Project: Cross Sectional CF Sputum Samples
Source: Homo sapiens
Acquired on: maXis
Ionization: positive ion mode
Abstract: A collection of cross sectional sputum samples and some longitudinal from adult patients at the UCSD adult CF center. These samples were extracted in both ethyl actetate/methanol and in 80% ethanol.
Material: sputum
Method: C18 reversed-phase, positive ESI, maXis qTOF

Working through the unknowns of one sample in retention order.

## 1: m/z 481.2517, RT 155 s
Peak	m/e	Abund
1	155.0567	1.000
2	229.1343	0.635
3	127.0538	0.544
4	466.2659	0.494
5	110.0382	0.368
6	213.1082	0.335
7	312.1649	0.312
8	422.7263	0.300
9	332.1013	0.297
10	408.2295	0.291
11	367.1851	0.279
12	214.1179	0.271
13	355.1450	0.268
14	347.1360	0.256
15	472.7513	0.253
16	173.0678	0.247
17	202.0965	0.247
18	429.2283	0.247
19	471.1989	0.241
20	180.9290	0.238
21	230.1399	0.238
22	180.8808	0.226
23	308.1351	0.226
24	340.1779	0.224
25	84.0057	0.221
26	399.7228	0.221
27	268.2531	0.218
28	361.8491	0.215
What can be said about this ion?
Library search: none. Formula: undetermined. Small ions: 127.0538 C10H7+.

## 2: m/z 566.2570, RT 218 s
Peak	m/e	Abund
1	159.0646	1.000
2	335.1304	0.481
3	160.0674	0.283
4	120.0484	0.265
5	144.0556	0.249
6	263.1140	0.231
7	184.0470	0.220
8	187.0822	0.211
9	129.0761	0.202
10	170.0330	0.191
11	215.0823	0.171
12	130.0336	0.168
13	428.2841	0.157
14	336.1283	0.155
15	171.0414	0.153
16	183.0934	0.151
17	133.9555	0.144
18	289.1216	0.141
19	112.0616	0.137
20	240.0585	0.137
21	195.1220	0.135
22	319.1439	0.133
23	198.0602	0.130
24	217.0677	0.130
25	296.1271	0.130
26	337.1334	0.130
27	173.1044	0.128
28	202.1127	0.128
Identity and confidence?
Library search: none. Formula: undetermined.

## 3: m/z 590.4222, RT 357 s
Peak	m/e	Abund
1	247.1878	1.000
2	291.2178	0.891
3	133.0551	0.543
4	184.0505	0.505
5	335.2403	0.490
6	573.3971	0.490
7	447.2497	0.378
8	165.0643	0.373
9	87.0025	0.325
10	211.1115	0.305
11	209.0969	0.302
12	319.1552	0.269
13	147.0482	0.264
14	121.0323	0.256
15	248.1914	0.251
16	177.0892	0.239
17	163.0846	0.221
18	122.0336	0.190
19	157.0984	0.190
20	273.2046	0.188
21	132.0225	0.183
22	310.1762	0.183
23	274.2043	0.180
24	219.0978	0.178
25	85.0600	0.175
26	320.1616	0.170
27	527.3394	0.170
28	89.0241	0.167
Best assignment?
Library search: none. Formula: undetermined. Losses from the precursor: NH3 to 573.3971. Small ions: 89.0241 C3H5O3+.

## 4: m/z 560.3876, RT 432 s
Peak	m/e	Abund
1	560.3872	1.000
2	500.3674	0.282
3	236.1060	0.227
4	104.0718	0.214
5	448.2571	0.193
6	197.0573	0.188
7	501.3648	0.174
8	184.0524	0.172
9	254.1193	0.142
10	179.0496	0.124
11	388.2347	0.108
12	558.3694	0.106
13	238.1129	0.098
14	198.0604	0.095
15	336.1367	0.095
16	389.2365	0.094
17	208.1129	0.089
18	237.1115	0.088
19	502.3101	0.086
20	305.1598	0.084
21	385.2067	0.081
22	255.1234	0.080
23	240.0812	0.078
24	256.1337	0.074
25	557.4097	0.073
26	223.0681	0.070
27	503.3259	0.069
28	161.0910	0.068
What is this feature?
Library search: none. Formula: undetermined. Losses from the precursor: C2H4O2 to 500.3674. Small ions: 161.0910 C6H13N2O3+.
